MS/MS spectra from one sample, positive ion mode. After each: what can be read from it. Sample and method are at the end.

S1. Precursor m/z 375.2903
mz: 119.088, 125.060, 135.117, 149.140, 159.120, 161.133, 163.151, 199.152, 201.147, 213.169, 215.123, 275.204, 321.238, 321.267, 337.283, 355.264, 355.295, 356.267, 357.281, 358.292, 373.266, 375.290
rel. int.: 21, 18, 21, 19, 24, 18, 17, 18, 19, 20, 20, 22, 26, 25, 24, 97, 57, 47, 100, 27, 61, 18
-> Composition C24H39O3+; not identified further. Some main peaks are unassigned, so the spectrum may be mixed. RT = 362 s

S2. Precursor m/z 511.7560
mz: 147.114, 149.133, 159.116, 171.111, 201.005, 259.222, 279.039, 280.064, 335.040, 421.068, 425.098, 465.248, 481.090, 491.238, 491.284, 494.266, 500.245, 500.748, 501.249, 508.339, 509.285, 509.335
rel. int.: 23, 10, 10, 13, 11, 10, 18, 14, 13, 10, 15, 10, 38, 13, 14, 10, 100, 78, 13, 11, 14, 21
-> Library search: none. No confident formula. Low-mass fragments fit 149.133 C11H17+. RT = 350 s

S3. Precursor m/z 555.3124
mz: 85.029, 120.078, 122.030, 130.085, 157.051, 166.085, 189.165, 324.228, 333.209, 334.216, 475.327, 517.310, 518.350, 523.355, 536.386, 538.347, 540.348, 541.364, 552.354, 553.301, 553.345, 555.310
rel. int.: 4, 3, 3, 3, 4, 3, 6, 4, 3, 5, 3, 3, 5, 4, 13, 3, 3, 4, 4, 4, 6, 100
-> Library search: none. No confident formula. Low-mass fragments fit 85.029 C4H5O2+. RT = 346 s

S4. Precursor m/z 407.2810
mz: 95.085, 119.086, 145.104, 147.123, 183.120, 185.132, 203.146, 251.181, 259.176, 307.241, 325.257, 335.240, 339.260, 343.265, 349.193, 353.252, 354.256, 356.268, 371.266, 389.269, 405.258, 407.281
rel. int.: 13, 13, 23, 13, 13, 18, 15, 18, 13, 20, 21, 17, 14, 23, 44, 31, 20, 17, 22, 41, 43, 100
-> Composition C24H39O5+; not identified further. RT = 345 s

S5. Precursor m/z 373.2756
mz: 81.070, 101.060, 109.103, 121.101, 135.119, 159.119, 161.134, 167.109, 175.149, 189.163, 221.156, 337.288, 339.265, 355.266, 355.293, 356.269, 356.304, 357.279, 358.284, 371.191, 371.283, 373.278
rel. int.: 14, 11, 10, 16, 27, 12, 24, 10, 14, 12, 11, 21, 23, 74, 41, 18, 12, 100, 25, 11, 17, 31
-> Composition C24H37O3+; not identified further. RT = 359 s

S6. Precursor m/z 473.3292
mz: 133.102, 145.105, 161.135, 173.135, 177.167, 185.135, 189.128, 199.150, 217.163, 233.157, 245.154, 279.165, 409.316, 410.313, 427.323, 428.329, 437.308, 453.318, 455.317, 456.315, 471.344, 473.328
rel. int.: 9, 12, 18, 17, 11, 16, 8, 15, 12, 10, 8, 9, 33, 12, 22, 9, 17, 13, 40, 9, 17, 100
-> Composition C29H45O5+; not identified further. This scan alone may not settle the call. RT = 363 s

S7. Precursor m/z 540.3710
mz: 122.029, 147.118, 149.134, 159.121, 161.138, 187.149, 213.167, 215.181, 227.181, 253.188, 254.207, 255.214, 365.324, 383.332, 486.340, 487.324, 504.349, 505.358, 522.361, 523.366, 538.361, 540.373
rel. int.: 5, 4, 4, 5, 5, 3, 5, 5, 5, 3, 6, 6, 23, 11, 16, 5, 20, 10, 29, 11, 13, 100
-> Ion formula probably C33H50NO5+. Confidence 0.80. RT = 357 s.
Annotated peaks: 147.118 = C11H15+ | 149.134 = C11H17+ | 187.149 = C14H19+ | 215.181 = C16H23+ | 227.181 = C17H23+ | 255.214 = C19H27+ | 365.324 = C27H41+ | 383.332 = C27H43O+ | 486.340 = C33H44NO2+ | 487.324 = C33H43O3+ | 504.349 = C33H46NO3+ | 522.361 = C33H48NO4+ | 540.373 = C33H50NO5+ precursor

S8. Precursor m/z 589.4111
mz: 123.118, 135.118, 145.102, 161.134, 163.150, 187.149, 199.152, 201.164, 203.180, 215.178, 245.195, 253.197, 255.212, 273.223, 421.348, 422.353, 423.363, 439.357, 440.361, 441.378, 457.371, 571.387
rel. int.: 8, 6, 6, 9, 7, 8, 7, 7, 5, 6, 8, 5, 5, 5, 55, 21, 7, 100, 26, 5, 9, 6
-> Likely formula C35H56O7 ([M+H]+, ion C35H57O7+). Confidence 0.73. RT = 358 s.
Annotated peaks: 123.118 = C9H15+ | 135.118 = C10H15+ | 145.102 = C11H13+ | 161.134 = C12H17+ | 163.150 = C12H19+ | 187.149 = C14H19+ | 201.164 = C15H21+ | 203.180 = C15H23+ | 253.197 = C19H25+ | 255.212 = C19H27+ | 273.223 = C19H29O+ | 421.348 = C30H45O+ | 423.363 = C30H47O+ | 439.357 = C30H47O2+ | 441.378 = C30H49O2+ | 457.371 = C30H49O3+

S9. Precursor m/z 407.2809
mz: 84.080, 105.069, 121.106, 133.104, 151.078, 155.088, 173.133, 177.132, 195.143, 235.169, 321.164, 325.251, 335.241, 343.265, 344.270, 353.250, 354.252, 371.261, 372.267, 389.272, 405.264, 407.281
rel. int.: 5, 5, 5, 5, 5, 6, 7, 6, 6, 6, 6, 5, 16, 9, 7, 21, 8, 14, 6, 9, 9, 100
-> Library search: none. No confident formula. Neutral losses: H2O to 389.272, 2 H2O to 371.261, 3 H2O to 353.250, CH2O2 + H2O to 343.265. RT = 344 s

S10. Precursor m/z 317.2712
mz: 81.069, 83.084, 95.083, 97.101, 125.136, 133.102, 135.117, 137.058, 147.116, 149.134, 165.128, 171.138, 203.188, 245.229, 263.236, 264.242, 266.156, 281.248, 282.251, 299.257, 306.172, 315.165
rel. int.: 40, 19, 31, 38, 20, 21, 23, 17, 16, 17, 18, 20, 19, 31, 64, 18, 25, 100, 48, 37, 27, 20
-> Ion formula probably C18H37O4+. RT = 354 s

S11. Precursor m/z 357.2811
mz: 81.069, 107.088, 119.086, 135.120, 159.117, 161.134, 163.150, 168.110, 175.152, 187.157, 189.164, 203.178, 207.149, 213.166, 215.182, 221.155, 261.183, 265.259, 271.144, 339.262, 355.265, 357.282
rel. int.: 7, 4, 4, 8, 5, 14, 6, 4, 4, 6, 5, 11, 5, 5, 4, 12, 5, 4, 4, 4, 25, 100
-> Composition C24H37O2+; not identified further. RT = 352 s

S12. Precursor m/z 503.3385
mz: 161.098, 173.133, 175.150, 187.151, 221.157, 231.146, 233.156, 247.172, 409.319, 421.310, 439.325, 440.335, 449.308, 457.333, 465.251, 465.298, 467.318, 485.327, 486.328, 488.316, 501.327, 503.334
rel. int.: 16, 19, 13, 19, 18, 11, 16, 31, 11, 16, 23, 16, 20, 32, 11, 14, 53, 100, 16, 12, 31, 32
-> Likely formula C30H46O6 ([M+H]+, ion C30H47O6+). Confidence 0.85. RT = 344 s.
Possible structures for C30H46O6 [M+H]+ (probability): 0.17 Medicagenic acid, CC1(C)CCC2(C(=O)O)CCC3(C)C(=CCC4C5(C)CC(O)C(O)C(C)(C(=O)O)C5CCC43C)C2C1 | 0.04 Esculentic acid (Phytolacca), CC1(C(=O)O)CCC2(C(=O)O)CCC3(C)C(=CCC4C5(C)CCC(O)C(C)(CO)C5CCC43C)C2C1 | 0.79 none of these
Annotated peaks: 161.098 = C11H13O+ | 173.133 = C13H17+ | 175.150 = C13H19+ | 233.156 = C15H21O2+ | 247.172 = C16H23O2+ | 421.310 = C29H41O2+ | 439.325 = C29H43O3+ | 449.308 = C30H41O3+ | 457.333 = C29H45O4+ | 467.318 = C30H43O4+ | 485.327 = C30H45O5+ | 503.334 = C30H47O6+ precursor

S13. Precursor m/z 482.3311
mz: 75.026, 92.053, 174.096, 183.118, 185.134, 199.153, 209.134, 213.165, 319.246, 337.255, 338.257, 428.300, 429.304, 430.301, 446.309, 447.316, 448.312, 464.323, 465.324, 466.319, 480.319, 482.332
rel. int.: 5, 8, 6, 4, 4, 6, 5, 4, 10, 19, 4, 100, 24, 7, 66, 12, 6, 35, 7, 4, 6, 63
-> [M+H]+ of C27H47NO4S; a weak lead is CSCCNC(=O)CCC(C)C1CCC2C3C(O)CC4CC(O)CCC4(C)C3CC(O)C12C or something close to it. Confidence 0.52. RT = 355 s.
Possible structures for C27H47NO4S [M+H]+ (probability): 0.41 CSCCNC(=O)CCC(C)C1CCC2C3C(O)CC4CC(O)CCC4(C)C3CC(O)C12C | 0.12 CSCCNC(=O)CCC(C)C1CCC2C3C(O)C(O)C4CC(O)CCC4(C)C3CCC12C | 0.47 none of these
Annotated peaks: 75.026 = C3H7S+ | 92.053 = C3H10NS+ | 174.096 = C8H16NOS+ | 199.153 = C12H23S+ | 209.134 = C16H17+ | 213.165 = C16H21+ | 337.255 = C24H33O+ | 428.300 = C27H42NOS+ | 430.301 = C23H44NO4S+ | 446.309 = C27H44NO2S+ | 464.323 = C27H46NO3S+ | 482.332 = C27H48NO4S+ precursor

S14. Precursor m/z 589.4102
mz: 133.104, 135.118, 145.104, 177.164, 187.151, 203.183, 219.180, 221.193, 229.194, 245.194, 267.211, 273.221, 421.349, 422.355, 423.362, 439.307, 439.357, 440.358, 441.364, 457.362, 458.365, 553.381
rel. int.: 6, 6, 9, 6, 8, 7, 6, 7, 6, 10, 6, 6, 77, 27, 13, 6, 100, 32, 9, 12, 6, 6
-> Likely formula C35H56O7 ([M+H]+, ion C35H57O7+). Confidence 0.73. RT = 359 s.
Annotated peaks: 135.118 = C10H15+ | 177.164 = C13H21+ | 187.151 = C14H19+ | 267.211 = C20H27+ | 273.221 = C19H29O+ | 421.349 = C30H45O+ | 439.307 = C25H43O6+ | 439.357 = C30H47O2+

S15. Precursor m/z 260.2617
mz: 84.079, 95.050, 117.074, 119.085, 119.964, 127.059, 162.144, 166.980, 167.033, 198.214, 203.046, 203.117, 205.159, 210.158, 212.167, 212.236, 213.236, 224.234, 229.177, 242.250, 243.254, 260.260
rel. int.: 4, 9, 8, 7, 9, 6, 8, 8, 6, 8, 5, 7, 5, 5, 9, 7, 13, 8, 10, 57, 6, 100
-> Ion formula probably C15H34NO2+. This scan alone may not settle the call. RT = 347 s

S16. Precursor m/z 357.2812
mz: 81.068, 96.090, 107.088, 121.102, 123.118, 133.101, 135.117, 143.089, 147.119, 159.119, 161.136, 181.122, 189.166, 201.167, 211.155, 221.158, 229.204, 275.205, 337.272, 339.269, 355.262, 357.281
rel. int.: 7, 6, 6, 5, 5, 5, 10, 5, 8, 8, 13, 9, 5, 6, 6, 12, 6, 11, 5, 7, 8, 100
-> Composition C24H37O2+; not identified further. RT = 355 s

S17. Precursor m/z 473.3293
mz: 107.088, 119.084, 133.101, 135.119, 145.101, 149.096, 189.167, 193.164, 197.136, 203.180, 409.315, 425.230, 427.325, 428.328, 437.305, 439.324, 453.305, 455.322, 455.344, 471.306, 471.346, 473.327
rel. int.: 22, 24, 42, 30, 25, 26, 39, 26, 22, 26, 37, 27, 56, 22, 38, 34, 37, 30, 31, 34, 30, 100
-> Ion formula probably C29H45O5+. RT = 352 s

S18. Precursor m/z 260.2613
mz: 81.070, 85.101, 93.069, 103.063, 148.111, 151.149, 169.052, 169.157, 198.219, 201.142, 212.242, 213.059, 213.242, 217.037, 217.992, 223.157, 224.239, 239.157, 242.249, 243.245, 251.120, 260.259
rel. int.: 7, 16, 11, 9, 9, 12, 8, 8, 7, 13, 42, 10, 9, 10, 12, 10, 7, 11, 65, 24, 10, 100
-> Ion formula probably C15H34NO2+. This scan alone may not settle the call. RT = 345 s

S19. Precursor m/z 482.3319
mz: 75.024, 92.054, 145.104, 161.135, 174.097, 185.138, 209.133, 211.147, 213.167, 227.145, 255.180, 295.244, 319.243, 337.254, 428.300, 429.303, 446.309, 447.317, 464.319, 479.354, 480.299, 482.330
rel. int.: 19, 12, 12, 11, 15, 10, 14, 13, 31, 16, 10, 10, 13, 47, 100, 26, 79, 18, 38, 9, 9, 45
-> [M+H]+ of C27H47NO4S; a weak lead is CSCCNC(=O)CCC(C)C1CCC2C3C(O)CC4CC(O)CCC4(C)C3CC(O)C12C or something close to it. Confidence 0.52. RT = 354 s.
Possible structures for C27H47NO4S [M+H]+ (probability): 0.41 CSCCNC(=O)CCC(C)C1CCC2C3C(O)CC4CC(O)CCC4(C)C3CC(O)C12C | 0.12 CSCCNC(=O)CCC(C)C1CCC2C3C(O)C(O)C4CC(O)CCC4(C)C3CCC12C | 0.47 none of these
Annotated peaks: 92.054 = C3H10NS+ | 145.104 = C8H17S+ | 185.138 = C11H21S+ | 209.133 = C16H17+ | 213.167 = C13H25S+ | 227.145 = C16H19O+ | 255.180 = C15H27OS+ | 319.243 = C24H31+ | 337.254 = C24H33O+ | 428.300 = C27H42NOS+ | 446.309 = C27H44NO2S+ | 464.319 = C27H46NO3S+ | 482.330 = C27H48NO4S+ precursor

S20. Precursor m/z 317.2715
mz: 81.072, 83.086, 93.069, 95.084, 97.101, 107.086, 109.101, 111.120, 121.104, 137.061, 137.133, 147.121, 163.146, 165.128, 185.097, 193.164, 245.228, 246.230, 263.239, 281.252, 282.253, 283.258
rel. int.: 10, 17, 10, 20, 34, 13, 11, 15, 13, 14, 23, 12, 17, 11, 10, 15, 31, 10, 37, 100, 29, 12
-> Composition C18H37O4+; not identified further. This scan alone may not settle the call. RT = 356 s

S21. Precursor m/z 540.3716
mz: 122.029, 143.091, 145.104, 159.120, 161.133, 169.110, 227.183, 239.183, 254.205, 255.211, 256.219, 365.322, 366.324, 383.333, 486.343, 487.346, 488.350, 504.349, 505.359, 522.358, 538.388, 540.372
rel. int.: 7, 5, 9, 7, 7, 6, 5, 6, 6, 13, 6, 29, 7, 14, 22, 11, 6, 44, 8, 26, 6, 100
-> Ion formula probably C33H50NO5+. This scan alone may not settle the call. Confidence 0.78. RT = 355 s.
Annotated peaks: 161.133 = C12H17+ | 255.211 = C19H27+ | 365.322 = C27H41+ | 383.333 = C27H43O+ | 486.343 = C33H44NO2+ | 504.349 = C33H46NO3+ | 522.358 = C33H48NO4+ | 540.372 = C33H50NO5+ precursor

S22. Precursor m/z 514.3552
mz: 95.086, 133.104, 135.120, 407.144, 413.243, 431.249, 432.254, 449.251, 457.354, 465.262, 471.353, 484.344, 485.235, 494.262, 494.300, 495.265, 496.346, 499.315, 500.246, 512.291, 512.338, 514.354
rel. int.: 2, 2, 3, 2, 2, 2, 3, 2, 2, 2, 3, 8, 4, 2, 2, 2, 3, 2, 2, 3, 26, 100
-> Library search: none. Tentative formulas, best first: C31H48NO5+ (score 0.61, explains 40%). Assuming C31H48NO5+: peaks explained: 496.346 C31H46NO4+, 484.344 C30H46NO4+, 471.353 C30H47O4+, 95.086 C7H11+. Neutral losses: H2O to 496.346, CH2O to 484.344, HNCO to 471.353. RT = 361 s

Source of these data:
Organism: Mus musculus
Acquired on: maXis
Study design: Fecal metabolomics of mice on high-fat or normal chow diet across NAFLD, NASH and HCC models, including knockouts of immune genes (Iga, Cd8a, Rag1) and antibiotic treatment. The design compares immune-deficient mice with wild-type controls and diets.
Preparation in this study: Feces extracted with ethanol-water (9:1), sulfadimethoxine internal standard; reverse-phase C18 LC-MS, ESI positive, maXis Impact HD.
Strain: C57Bl/6
Extract: ethanol-water (9:1)
Treatment: normal chow diet
Time: 11 months
Method: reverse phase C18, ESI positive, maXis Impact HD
Antibiotics: none
Material: feces
Health: NASH, adenomas, CD8KO
Genotype: Cd8a knockout
Dataset: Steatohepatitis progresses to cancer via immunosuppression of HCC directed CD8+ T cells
